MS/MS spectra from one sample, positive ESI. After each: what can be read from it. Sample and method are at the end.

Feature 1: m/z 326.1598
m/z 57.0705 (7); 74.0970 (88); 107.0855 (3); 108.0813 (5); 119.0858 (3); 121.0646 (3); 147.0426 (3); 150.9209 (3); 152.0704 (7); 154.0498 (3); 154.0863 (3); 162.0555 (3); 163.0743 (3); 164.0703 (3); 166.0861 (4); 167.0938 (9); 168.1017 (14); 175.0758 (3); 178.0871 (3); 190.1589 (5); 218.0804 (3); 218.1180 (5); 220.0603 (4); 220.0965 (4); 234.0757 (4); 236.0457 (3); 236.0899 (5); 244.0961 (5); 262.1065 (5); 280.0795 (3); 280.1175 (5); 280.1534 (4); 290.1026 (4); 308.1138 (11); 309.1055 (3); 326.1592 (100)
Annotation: Ranked ion formulas (unconfirmed): C16H24NO6+, score 0.64. The first would be C16H23NO6 as [M+H]+. Assuming C16H24NO6+: assigned ions: 220.0965 C12H14NO3+, 218.1180 C13H16NO2+, 190.1589 C13H20N+, 168.1017 C9H14NO2+, 166.0861 C9H12NO2+, 152.0704 C8H10NO2+, 108.0813 C7H10N+, 74.0970 C4H12N+, 57.0705 C4H9+. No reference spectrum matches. Elutes at 103 s.

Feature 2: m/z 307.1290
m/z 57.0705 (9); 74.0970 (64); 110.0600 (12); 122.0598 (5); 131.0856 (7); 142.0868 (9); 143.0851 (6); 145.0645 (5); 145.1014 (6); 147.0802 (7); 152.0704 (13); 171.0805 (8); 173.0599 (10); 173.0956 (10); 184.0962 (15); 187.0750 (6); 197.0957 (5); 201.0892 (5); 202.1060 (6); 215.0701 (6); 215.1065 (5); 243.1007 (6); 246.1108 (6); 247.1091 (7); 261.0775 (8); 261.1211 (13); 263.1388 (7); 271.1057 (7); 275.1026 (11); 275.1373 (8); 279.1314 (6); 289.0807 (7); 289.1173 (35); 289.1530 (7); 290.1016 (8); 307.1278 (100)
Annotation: Composition C15H19N2O5+; not identified further. A better scan would help confirm this. Elutes at 107 s.
Peak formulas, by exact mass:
- 57.0705 = C4H9+
- 74.0970 = C4H12N+
- 110.0600 = C6H8NO+
- 122.0598 = C7H8NO+
- 131.0856 = C10H11+
- 142.0868 = C7H12NO2+
- 143.0851 = C11H11+
- 145.0645 = C10H9O+
- 145.1014 = C11H13+
- 147.0802 = C10H11O+
- 152.0704 = C8H10NO2+
- 171.0805 = C12H11O+
- 173.0599 = C11H9O2+
- 173.0956 = C12H13O+
- 187.0750 = C12H11O2+
- 197.0957 = C14H13O+
- 215.0701 = C13H11O3+
- 215.1065 = C14H15O2+
- 247.1091 = C13H15N2O3+
- 263.1388 = C14H19N2O3+
- 275.1026 = C14H15N2O4+
- 307.1278 = C15H19N2O5+ (precursor)

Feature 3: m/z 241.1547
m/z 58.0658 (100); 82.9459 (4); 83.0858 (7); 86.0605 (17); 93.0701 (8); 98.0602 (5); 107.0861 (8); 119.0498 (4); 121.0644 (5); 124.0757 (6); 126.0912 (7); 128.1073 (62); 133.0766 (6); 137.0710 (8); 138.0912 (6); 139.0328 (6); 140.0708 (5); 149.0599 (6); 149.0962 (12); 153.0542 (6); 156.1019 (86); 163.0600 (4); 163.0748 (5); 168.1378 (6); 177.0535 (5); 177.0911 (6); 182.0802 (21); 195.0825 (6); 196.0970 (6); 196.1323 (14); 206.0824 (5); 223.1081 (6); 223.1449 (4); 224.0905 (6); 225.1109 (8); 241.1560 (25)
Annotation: Ion C12H21N2O3+, likely [M+H]+ of C12H20N2O3; structure open. Elutes at 111 s.
Peak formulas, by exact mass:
- 58.0658 = C3H8N+
- 83.0858 = C6H11+
- 86.0605 = C4H8NO+
- 93.0701 = C7H9+
- 98.0602 = C5H8NO+
- 107.0861 = C8H11+
- 119.0498 = C8H7O+
- 121.0644 = C8H9O+
- 124.0757 = C7H10NO+
- 126.0912 = C7H12NO+
- 128.1073 = C7H14NO+
- 137.0710 = C7H9N2O+
- 138.0912 = C8H12NO+
- 140.0708 = C7H10NO2+
- 149.0599 = C9H9O2+
- 149.0962 = C10H13O+
- 153.0542 = C8H9O3+
- 156.1019 = C8H14NO2+
- 163.0748 = C10H11O2+
- 168.1378 = C10H18NO+
- 177.0911 = C11H13O2+
- 196.0970 = C10H14NO3+
- 241.1560 = C12H21N2O3+ (precursor)

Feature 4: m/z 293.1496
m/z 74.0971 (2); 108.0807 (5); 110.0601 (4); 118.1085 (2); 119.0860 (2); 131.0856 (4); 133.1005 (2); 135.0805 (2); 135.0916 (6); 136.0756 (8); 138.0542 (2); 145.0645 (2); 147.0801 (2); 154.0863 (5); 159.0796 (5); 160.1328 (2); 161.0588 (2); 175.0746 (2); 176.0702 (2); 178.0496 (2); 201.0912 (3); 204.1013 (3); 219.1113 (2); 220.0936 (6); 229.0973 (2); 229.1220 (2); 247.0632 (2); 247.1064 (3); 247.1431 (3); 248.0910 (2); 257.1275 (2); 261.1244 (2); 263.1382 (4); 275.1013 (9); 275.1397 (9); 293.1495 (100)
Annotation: Ion formula probably C15H21N2O4+. Elutes at 106 s.
Peak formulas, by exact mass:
- 74.0971 = C4H12N+
- 108.0807 = C7H10N+
- 110.0601 = C6H8NO+
- 119.0860 = C9H11+
- 131.0856 = C10H11+
- 135.0805 = C9H11O+
- 135.0916 = C8H11N2+
- 136.0756 = C8H10NO+
- 145.0645 = C10H9O+
- 147.0801 = C10H11O+
- 154.0863 = C8H12NO2+
- 176.0702 = C10H10NO2+
- 178.0496 = C9H8NO3+
- 201.0912 = C13H13O2+
- 229.0973 = C13H13N2O2+
- 261.1244 = C14H17N2O3+
- 275.1397 = C15H19N2O3+
- 293.1495 = C15H21N2O4+ (precursor)

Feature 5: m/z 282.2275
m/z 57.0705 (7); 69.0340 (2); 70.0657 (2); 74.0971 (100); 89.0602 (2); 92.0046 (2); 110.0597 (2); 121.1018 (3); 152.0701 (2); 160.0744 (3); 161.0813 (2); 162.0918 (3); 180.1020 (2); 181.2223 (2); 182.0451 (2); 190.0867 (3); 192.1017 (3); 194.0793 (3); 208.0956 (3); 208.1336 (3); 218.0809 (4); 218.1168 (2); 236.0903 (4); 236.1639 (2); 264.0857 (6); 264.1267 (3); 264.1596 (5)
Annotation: Small ions: 74.0971 C4H12N+, 57.0705 C4H9+. Formula: undetermined. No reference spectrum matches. Elutes at 110 s.

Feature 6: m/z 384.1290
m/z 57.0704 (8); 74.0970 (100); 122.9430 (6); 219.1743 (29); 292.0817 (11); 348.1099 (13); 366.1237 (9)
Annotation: Ion formula probably C17H22NO9+. A better scan would help confirm this. Elutes at 105 s.
Peak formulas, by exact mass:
- 57.0704 = C4H9+
- 74.0970 = C4H12N+
- 292.0817 = C14H14NO6+

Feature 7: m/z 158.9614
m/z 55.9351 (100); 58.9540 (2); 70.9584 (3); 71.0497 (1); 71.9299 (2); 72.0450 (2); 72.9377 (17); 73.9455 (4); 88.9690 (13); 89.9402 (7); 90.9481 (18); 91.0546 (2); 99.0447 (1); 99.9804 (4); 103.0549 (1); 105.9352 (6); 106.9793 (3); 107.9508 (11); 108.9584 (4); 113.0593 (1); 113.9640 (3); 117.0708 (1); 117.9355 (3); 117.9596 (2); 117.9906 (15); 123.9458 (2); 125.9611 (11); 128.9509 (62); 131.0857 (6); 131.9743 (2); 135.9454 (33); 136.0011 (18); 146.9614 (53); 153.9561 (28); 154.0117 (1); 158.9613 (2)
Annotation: Reads as inorganic or metal-containing ion. Elutes at 106 s.

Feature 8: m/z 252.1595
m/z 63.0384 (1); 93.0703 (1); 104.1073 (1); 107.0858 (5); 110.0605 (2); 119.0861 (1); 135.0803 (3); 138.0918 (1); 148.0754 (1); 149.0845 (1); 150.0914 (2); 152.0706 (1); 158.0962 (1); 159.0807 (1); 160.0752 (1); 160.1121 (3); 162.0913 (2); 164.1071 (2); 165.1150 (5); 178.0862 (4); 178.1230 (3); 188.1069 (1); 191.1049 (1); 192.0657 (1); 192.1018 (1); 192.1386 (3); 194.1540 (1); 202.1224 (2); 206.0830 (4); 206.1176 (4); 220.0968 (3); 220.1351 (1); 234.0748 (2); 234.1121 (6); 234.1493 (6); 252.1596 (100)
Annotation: Composition C14H22NO3+; not identified further. Elutes at 103 s.
Peak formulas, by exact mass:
- 93.0703 = C7H9+
- 104.1073 = C5H14NO+
- 107.0858 = C8H11+
- 110.0605 = C6H8NO+
- 119.0861 = C9H11+
- 135.0803 = C9H11O+
- 138.0918 = C8H12NO+
- 148.0754 = C9H10NO+
- 149.0845 = C9H11NO+•
- 150.0914 = C9H12NO+
- 152.0706 = C8H10NO2+
- 158.0962 = C11H12N+
- 159.0807 = C11H11O+
- 160.1121 = C11H14N+
- 162.0913 = C10H12NO+
- 164.1071 = C10H14NO+
- 165.1150 = C10H15NO+•
- 178.0862 = C10H12NO2+
- 178.1230 = C11H16NO+
- 188.1069 = C12H14NO+
- 192.1018 = C11H14NO2+
- 192.1386 = C12H18NO+
- 194.1540 = C12H20NO+
- 202.1224 = C13H16NO+
- 206.1176 = C12H16NO2+
- 234.1493 = C14H20NO2+
- 252.1596 = C14H22NO3+ (precursor)

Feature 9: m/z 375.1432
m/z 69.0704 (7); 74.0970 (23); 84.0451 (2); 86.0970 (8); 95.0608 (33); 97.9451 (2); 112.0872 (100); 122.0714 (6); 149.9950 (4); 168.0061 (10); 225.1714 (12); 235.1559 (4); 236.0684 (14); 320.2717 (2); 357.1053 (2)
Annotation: Small ions: 122.0714 C6H8N3+, 112.0872 C5H10N3+, 95.0608 C5H7N2+, 86.0970 C5H12N+, 74.0970 C4H12N+, 69.0704 C5H9+. Formula: undetermined. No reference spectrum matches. Elutes at 104 s.

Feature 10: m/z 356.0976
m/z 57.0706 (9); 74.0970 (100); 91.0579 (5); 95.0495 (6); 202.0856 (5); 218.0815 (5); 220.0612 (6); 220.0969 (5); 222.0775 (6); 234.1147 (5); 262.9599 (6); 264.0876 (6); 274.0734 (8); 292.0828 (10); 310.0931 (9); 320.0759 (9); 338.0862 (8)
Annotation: Ion C15H18NO9+, likely [M+H]+ of C15H17NO9; structure open. Elutes at 102 s.
Peak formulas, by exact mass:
- 57.0706 = C4H9+
- 74.0970 = C4H12N+
- 95.0495 = C6H7O+
- 218.0815 = C12H12NO3+
- 220.0612 = C11H10NO4+
- 220.0969 = C12H14NO3+
- 222.0775 = C11H12NO4+
- 264.0876 = C13H14NO5+
- 292.0828 = C14H14NO6+
- 310.0931 = C14H16NO7+

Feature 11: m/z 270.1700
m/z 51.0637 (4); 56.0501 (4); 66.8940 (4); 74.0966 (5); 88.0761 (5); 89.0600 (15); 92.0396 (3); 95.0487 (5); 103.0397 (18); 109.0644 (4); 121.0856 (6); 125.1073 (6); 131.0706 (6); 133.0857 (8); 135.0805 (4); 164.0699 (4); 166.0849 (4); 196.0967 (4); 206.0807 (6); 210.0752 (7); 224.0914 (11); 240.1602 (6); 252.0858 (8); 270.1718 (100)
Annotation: Ion formula probably C14H24NO4+. Elutes at 110 s.
Peak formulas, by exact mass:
- 56.0501 = C3H6N+
- 74.0966 = C4H12N+
- 88.0761 = C4H10NO+
- 95.0487 = C6H7O+
- 103.0397 = C4H7O3+
- 109.0644 = C7H9O+
- 121.0856 = C5H13O3+
- 131.0706 = C6H11O3+
- 135.0805 = C9H11O+
- 196.0967 = C10H14NO3+
- 240.1602 = C13H22NO3+
- 270.1718 = C14H24NO4+ (precursor)

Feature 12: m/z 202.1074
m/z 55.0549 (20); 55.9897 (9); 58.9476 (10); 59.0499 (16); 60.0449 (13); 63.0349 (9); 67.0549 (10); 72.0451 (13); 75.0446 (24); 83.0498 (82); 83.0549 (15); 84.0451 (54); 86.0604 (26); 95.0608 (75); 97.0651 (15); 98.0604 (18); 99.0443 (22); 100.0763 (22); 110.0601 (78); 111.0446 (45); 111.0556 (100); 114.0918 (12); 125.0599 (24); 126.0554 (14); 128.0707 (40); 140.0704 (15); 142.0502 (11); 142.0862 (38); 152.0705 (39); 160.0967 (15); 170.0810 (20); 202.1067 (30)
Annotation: Composition C9H16NO4+; not identified further. Elutes at 104 s.
Peak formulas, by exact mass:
- 55.0549 = C4H7+
- 59.0499 = C3H7O+
- 60.0449 = C2H6NO+
- 67.0549 = C5H7+
- 72.0451 = C3H6NO+
- 75.0446 = C3H7O2+
- 83.0498 = C5H7O+
- 84.0451 = C4H6NO+
- 86.0604 = C4H8NO+
- 98.0604 = C5H8NO+
- 99.0443 = C5H7O2+
- 100.0763 = C5H10NO+
- 110.0601 = C6H8NO+
- 111.0446 = C6H7O2+
- 114.0918 = C6H12NO+
- 125.0599 = C7H9O2+
- 126.0554 = C6H8NO2+
- 128.0707 = C6H10NO2+
- 140.0704 = C7H10NO2+
- 142.0502 = C6H8NO3+
- 142.0862 = C7H12NO2+
- 152.0705 = C8H10NO2+
- 160.0967 = C7H14NO3+
- 170.0810 = C8H12NO3+
- 202.1067 = C9H16NO4+ (precursor)

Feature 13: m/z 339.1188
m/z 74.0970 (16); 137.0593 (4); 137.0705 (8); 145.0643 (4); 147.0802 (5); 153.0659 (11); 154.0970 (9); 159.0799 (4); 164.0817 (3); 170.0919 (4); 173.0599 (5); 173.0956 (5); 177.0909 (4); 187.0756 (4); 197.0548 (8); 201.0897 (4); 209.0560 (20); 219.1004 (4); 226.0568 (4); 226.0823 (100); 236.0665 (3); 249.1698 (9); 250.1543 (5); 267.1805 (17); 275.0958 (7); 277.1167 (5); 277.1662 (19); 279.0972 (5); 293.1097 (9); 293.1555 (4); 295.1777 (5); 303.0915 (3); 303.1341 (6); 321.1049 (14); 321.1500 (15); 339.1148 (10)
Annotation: Composition C15H19N2O7+; not identified further. A better scan would help confirm this. Elutes at 111 s.

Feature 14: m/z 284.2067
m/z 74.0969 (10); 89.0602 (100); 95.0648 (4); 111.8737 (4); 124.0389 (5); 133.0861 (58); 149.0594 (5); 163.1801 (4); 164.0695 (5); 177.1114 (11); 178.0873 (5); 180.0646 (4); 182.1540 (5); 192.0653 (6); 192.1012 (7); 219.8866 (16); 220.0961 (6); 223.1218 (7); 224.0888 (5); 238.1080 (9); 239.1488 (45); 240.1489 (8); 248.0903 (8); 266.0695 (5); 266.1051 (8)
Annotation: Ion C12H30NO6+, likely [M+NH4]+ of C12H26O6; structure open. Class: Organooxygen compounds. Elutes at 106 s.
Peak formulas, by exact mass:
- 89.0602 = C4H9O2+
- 133.0861 = C6H13O3+
- 182.1540 = C11H20NO+
- 239.1488 = C10H23O6+
Possible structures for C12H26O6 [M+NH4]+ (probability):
- 3,6,9,12,15-Pentaoxaheptadecan-1-ol, CCOCCOCCOCCOCCOCCO (0.41)
- something else (0.59)

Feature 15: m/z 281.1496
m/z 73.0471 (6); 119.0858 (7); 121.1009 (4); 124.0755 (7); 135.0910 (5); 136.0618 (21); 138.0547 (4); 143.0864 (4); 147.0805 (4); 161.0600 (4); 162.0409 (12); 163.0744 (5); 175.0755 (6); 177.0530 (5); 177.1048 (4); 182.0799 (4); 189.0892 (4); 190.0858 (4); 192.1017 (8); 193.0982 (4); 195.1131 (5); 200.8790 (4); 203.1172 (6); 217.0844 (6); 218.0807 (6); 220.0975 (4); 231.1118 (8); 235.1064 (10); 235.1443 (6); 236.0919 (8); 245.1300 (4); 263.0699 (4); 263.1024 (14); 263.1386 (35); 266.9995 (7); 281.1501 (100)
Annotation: Ion formula probably C14H21N2O4+. A better scan would help confirm this. Elutes at 104 s.

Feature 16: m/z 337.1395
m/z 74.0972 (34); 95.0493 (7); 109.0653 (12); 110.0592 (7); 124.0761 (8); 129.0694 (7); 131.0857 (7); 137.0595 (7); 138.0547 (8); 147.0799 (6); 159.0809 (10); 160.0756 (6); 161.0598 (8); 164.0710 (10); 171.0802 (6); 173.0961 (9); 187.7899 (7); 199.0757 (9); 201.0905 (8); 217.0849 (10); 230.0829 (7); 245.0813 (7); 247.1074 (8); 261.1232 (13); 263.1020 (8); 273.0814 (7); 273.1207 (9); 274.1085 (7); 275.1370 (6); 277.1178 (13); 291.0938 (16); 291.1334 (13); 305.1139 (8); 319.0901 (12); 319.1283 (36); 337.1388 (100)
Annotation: Ion C16H21N2O6+, likely [M+H]+ of C16H20N2O6; structure open. Elutes at 105 s.
Peak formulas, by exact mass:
- 74.0972 = C4H12N+
- 95.0493 = C6H7O+
- 109.0653 = C7H9O+
- 124.0761 = C7H10NO+
- 129.0694 = C10H9+
- 131.0857 = C10H11+
- 137.0595 = C8H9O2+
- 138.0547 = C7H8NO2+
- 147.0799 = C10H11O+
- 159.0809 = C11H11O+
- 160.0756 = C10H10NO+
- 161.0598 = C10H9O2+
- 164.0710 = C9H10NO2+
- 171.0802 = C12H11O+
- 173.0961 = C12H13O+
- 199.0757 = C13H11O2+
- 245.0813 = C14H13O4+
- 247.1074 = C13H15N2O3+
- 261.1232 = C14H17N2O3+
- 273.1207 = C12H19NO6+•
- 274.1085 = C15H16NO4+
- 305.1139 = C15H17N2O5+
- 337.1388 = C16H21N2O6+ (precursor)

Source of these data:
Source given for the study: environmental samples
Mass spectrometer: Q Exactive
Study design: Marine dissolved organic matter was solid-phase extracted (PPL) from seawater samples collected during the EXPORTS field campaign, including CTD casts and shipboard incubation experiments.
Sample metadata: setting: CTD cast seawater; method: LC-MS/MS positive mode, Q Exactive; material: seawater dissolved organic matter (PPL extract)
Dataset: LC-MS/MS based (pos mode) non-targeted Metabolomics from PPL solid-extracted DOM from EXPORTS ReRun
Tags: dom, EXPORTS, Marine Metabolomics
